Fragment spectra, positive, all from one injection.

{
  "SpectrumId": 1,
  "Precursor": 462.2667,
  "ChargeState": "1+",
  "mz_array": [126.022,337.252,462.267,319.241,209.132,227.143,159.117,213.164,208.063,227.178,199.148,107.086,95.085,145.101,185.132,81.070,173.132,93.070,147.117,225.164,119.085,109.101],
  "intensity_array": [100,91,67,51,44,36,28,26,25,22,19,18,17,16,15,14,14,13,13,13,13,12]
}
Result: Ion formula probably C26H40NO4S+. (p = 0.64). Observed at 4.8 min.
Peak formulas, by exact mass: 81.070 = C6H9+ | 93.070 = C7H9+ | 95.085 = C7H11+ | 107.086 = C8H11+ | 109.101 = C8H13+ | 119.085 = C9H11+ | 126.022 = C2H8NO3S+ | 145.101 = C11H13+ | 147.117 = C11H15+ | 159.117 = C12H15+ | 173.132 = C13H17+ | 185.132 = C14H17+ | 199.148 = C15H19+ | 208.063 = C7H14NO4S+ | 209.132 = C16H17+ | 213.164 = C16H21+ | 225.164 = C17H21+ | 227.143 = C16H19O+ | 319.241 = C24H31+ | 337.252 = C24H33O+ | 462.267 = C26H40NO4S+ precursor

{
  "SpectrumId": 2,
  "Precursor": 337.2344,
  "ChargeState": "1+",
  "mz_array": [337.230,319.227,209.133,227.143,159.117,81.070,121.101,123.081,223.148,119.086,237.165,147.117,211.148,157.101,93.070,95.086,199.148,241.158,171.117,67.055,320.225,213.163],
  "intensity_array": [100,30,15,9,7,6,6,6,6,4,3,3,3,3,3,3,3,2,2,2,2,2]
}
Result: Small ions: 123.081 C8H11O+, 121.101 C9H13+, 119.086 C9H11+, 95.086 C7H11+, 93.070 C7H9+, 81.070 C6H9+, 67.055 C5H7+. Formula: undetermined. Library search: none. Observed at 4.8 min.

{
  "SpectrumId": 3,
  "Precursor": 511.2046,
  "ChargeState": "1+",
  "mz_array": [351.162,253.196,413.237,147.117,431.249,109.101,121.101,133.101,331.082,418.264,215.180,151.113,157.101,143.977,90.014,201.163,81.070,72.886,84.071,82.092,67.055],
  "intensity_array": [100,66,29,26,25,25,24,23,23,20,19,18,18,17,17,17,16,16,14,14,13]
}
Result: Neutral losses: SO3 to 431.249. Small ions: 157.101 C12H13+, 147.117 C11H15+, 133.101 C10H13+, 121.101 C9H13+, 109.101 C8H13+, 81.070 C6H9+, 67.055 C5H7+. Formula: undetermined. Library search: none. Observed at 4.9 min.

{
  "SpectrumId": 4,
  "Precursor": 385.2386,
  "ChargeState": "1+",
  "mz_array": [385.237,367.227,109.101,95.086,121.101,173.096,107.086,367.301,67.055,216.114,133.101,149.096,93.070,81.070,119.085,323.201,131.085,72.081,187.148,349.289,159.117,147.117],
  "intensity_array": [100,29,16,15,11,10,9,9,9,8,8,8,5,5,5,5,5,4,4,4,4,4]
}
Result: Ion formula probably C24H33O4+. This scan alone may not settle the call. (p = 0.89). Observed at 4.9 min.
Peak formulas, by exact mass: 67.055 = C5H7+ | 81.070 = C6H9+ | 93.070 = C7H9+ | 95.086 = C7H11+ | 107.086 = C8H11+ | 109.101 = C8H13+ | 119.085 = C9H11+ | 121.101 = C9H13+ | 131.085 = C10H11+ | 133.101 = C10H13+ | 147.117 = C11H15+ | 149.096 = C10H13O+ | 159.117 = C12H15+ | 173.096 = C12H13O+ | 187.148 = C14H19+ | 216.114 = C14H16O2+• | 323.201 = C22H27O2+ loss of C2H6O2 | 367.227 = C24H31O3+ loss of H2O | 385.237 = C24H33O4+ precursor

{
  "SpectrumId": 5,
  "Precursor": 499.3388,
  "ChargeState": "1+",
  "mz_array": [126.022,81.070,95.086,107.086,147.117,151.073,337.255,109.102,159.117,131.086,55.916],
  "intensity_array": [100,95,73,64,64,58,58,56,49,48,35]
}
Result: Ion formula probably C31H47O5+. This scan alone may not settle the call. (p = 0.83). Observed at 4.9 min.
Possible structures for C31H48O6 [M+H-H2O]+ (probability): Fusidic acid, CC(=O)OC1CC2(C)C(CC(O)C3C4(C)CCC(O)C(C)C4CCC32C)C1=C(CCC=C(C)C)C(=O)O (0.16) | none of these (0.84)
Peak formulas, by exact mass: 81.070 = C6H9+ | 95.086 = C7H11+ | 107.086 = C8H11+ | 109.102 = C8H13+ | 131.086 = C10H11+ | 147.117 = C11H15+ | 159.117 = C12H15+

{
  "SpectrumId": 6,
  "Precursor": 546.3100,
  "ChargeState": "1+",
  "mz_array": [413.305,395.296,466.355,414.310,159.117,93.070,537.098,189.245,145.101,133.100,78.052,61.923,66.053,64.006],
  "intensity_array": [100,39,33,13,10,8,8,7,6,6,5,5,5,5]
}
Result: Ion formula probably C27H48NO8S+. Observed at 4.9 min.

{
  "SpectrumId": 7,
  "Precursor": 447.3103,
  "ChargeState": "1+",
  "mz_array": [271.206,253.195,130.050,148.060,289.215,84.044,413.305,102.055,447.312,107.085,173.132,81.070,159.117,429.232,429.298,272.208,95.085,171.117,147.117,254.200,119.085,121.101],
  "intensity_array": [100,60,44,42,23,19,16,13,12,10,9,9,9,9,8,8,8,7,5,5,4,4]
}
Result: C27H43O5+; most likely C27H42O5 as [M+H]+. No structure assigned. Likely class: Steroids and steroid derivatives. (p = 0.85). Observed at 4.9 min.
Peak formulas, by exact mass: 81.070 = C6H9+ | 95.085 = C7H11+ | 107.085 = C8H11+ | 119.085 = C9H11+ | 121.101 = C9H13+ | 147.117 = C11H15+ | 159.117 = C12H15+ | 171.117 = C13H15+ | 173.132 = C13H17+ | 253.195 = C19H25+ | 271.206 = C19H27O+ | 289.215 = C19H29O2+ | 429.298 = C27H41O4+ loss of H2O | 447.312 = C27H43O5+ precursor

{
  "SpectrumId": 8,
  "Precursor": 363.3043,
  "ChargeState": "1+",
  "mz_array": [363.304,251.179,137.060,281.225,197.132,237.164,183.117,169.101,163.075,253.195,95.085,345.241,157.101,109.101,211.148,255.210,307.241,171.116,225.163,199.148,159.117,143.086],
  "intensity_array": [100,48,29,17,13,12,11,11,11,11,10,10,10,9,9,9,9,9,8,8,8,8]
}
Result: Small ions: 171.116 C13H15+, 169.101 C13H13+, 159.117 C12H15+, 157.101 C12H13+, 143.086 C11H11+, 109.101 C8H13+, 95.085 C7H11+. Formula: undetermined. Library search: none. Observed at 4.9 min.

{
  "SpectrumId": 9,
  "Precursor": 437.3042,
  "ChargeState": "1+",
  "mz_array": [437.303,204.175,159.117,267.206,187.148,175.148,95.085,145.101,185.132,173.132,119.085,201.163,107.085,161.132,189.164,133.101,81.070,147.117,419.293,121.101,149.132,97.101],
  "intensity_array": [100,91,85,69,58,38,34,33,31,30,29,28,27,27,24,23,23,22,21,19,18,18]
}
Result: Ion formula probably C29H41O3+. Another ion of the same compound would help confirm this. (p = 0.82). Observed at 4.9 min.
Peak formulas, by exact mass: 81.070 = C6H9+ | 95.085 = C7H11+ | 97.101 = C7H13+ | 107.085 = C8H11+ | 119.085 = C9H11+ | 121.101 = C9H13+ | 133.101 = C10H13+ | 145.101 = C11H13+ | 147.117 = C11H15+ | 149.132 = C11H17+ | 159.117 = C12H15+ | 161.132 = C12H17+ | 173.132 = C13H17+ | 175.148 = C13H19+ | 185.132 = C14H17+ | 187.148 = C14H19+ | 189.164 = C14H21+ | 201.163 = C15H21+ | 419.293 = C29H39O2+ loss of H2O | 437.303 = C29H41O3+ precursor

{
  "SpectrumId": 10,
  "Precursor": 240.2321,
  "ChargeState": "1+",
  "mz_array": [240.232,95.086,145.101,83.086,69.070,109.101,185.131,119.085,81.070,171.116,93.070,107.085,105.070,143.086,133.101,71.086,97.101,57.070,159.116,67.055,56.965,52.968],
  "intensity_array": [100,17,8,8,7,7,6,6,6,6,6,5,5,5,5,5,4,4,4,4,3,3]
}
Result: Ion formula probably C15H30NO+. (p = 0.76). Observed at 5.0 min.
Peak formulas, by exact mass: 57.070 = C4H9+ | 67.055 = C5H7+ | 69.070 = C5H9+ | 71.086 = C5H11+ | 81.070 = C6H9+ | 83.086 = C6H11+ | 93.070 = C7H9+ | 95.086 = C7H11+ | 97.101 = C7H13+ | 105.070 = C8H9+ | 107.085 = C8H11+ | 109.101 = C8H13+ | 119.085 = C9H11+ | 240.232 = C15H30NO+ precursor

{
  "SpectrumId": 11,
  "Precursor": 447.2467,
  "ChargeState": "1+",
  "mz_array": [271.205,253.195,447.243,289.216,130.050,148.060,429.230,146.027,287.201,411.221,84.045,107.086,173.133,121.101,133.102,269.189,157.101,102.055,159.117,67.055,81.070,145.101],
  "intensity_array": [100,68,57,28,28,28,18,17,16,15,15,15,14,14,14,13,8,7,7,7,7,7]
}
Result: Small ions: 173.133 C13H17+, 159.117 C12H15+, 157.101 C12H13+, 145.101 C11H13+, 133.102 C10H13+, 130.050 C5H8NO3+, 121.101 C9H13+, 107.086 C8H11+, 102.055 C4H8NO2+, 84.045 C4H6NO+, 81.070 C6H9+, 67.055 C5H7+. Possible markers: 84.045 (glutamate or glutamine fragment). Formula: undetermined. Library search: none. Observed at 5.0 min.

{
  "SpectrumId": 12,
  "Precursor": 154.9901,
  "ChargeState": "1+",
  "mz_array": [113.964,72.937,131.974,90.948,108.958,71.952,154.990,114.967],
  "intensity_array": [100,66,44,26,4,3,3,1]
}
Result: Reads as inorganic or metal-containing ion. (p = 0.80). Observed at 5.0 min.

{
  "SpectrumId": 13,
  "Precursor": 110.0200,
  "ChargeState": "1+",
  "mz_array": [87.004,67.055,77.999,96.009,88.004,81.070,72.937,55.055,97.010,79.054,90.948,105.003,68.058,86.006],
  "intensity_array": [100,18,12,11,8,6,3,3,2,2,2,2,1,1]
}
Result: Formula: undetermined. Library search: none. Observed at 5.0 min.

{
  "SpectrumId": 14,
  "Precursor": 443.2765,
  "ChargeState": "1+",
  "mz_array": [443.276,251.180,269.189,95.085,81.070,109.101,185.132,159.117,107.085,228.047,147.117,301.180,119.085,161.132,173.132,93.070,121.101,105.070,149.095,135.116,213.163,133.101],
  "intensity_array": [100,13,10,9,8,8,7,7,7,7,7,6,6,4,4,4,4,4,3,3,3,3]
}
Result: Small ions: 173.132 C13H17+, 161.132 C12H17+, 159.117 C12H15+, 147.117 C11H15+, 135.116 C10H15+, 133.101 C10H13+, 121.101 C9H13+, 119.085 C9H11+, 109.101 C8H13+, 107.085 C8H11+, 105.070 C8H9+, 95.085 C7H11+, 93.070 C7H9+, 81.070 C6H9+. Tentative formulas, best first: C22H39N2O7+ (score 0.13, explains 95%). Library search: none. Observed at 5.0 min.

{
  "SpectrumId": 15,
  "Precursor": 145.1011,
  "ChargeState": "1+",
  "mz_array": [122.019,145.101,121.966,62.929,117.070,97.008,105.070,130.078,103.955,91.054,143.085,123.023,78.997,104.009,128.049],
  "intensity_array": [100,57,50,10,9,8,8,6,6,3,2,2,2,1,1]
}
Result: The ion is C11H13+. This scan alone may not settle the call. Some main peaks are unassigned, so the spectrum may be mixed. Observed at 5.1 min.

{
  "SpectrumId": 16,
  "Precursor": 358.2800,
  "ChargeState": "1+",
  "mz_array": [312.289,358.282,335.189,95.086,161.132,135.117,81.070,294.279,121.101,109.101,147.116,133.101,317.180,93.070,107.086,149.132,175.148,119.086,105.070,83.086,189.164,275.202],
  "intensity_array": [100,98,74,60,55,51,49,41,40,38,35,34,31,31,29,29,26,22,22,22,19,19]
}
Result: Ion formula probably C24H37O2+. The selected precursor is its M+1 isotope peak. (p = 0.87). Observed at 5.1 min.

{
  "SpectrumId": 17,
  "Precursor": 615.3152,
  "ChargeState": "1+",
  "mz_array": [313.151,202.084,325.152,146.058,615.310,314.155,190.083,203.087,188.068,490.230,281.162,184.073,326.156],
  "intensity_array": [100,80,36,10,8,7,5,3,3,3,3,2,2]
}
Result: Likely Urobilinogen, CCC1=C(C)C(Cc2[nH]c(Cc3[nH]c(CC4NC(=O)C(C)=C4CC)c(C)c3CCC(=O)O)c(CCC(=O)O)c2C)NC1=O (C33H44N4O6, [M+Na]+). (p = 0.74). Observed at 5.1 min.
Possible structures for C33H44N4O6 [M+Na]+ (probability): Urobilinogen, CCC1=C(C)C(Cc2[nH]c(Cc3[nH]c(CC4NC(=O)C(C)=C4CC)c(C)c3CCC(=O)O)c(CCC(=O)O)c2C)NC1=O (0.74) | CCC1=C(C)C(Cc2[nH]c(Cc3[nH]c(CC4NC(=O)C(CC)=C4C)c(C)c3CCC(=O)O)c(CCC(=O)O)c2C)NC1=O (0.08) | none of these (0.18)
Peak formulas, by exact mass: 146.058 = C7H9NNaO+ | 190.083 = C9H13NNaO2+ | 202.084 = C10H13NNaO2+ | 615.310 = C33H44N4NaO6+ precursor

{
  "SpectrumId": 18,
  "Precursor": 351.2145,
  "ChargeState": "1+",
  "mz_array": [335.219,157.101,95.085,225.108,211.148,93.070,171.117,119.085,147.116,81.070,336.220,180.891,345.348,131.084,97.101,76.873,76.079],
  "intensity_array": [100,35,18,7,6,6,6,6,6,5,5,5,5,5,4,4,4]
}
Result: Ion formula probably C20H31O5+. This scan alone may not settle the call. Observed at 5.1 min.

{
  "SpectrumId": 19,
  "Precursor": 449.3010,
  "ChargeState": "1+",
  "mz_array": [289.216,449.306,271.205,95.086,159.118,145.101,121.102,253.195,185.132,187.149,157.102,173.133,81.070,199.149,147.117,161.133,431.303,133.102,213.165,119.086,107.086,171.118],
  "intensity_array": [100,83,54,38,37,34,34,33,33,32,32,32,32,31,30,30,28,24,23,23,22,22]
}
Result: Small ions: 173.133 C13H17+, 161.133 C12H17+, 147.117 C11H15+, 145.101 C11H13+, 133.102 C10H13+, 121.102 C9H13+, 119.086 C9H11+, 107.086 C8H11+, 95.086 C7H11+, 81.070 C6H9+. Formula: undetermined. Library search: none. Observed at 5.1 min.

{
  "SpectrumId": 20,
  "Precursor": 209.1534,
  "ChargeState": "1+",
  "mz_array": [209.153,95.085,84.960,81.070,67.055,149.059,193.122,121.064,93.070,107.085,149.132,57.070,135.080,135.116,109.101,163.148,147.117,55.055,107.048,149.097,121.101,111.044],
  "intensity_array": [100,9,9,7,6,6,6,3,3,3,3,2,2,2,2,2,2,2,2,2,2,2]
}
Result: The ion is C13H21O2+. This scan alone may not settle the call. (p = 0.97). Observed at 5.1 min.
Peak formulas, by exact mass: 55.055 = C4H7+ | 57.070 = C4H9+ | 67.055 = C5H7+ | 81.070 = C6H9+ | 93.070 = C7H9+ | 95.085 = C7H11+ | 107.048 = C7H7O+ | 107.085 = C8H11+ | 109.101 = C8H13+ | 111.044 = C6H7O2+ loss of C7H14 | 121.064 = C8H9O+ loss of C5H12O | 121.101 = C9H13+ loss of C4H8O2 | 135.080 = C9H11O+ loss of C4H10O | 135.116 = C10H15+ loss of C3H6O2 | 147.117 = C11H15+ loss of C2H6O2 | 149.097 = C10H13O+ loss of C3H8O | 149.132 = C11H17+ loss of C2H4O2 | 163.148 = C12H19+ loss of CH2O2 | 193.122 = C12H17O2+ loss of CH4 | 209.153 = C13H21O2+ precursor

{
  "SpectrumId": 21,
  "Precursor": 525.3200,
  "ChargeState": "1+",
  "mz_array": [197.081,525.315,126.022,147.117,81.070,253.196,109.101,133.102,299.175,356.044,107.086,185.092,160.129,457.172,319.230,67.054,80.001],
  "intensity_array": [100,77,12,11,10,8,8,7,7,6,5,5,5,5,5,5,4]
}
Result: Small ions: 147.117 C11H15+, 109.101 C8H13+, 107.086 C8H11+, 81.070 C6H9+. Formula: undetermined. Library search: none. Observed at 5.1 min.

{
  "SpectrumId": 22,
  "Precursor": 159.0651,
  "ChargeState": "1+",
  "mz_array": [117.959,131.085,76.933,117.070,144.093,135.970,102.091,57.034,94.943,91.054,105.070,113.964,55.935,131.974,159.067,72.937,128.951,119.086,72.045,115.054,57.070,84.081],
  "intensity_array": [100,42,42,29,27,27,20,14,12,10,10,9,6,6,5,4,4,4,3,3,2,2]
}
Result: Reads as inorganic or metal-containing ion. This scan alone may not settle the call. (p = 0.78). Observed at 5.2 min.

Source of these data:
Organism: Mus musculus
Acquired on: Q Exactive
Preparation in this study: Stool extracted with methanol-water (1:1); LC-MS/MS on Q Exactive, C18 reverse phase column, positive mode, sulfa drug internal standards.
Time: post stress
Strain: C57BL/6N
Method: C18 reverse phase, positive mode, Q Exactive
Latitude and longitude as deposited: 42.06 N, 87.67 W
Sleep: sleep deprivation
Extract: methanol-water (1:1)
Treatment: MV
Material: stool
Study: ONR Primary - Stool
Keywords: sleep, GNPS, ONR, Stool, Metabolomics
Repository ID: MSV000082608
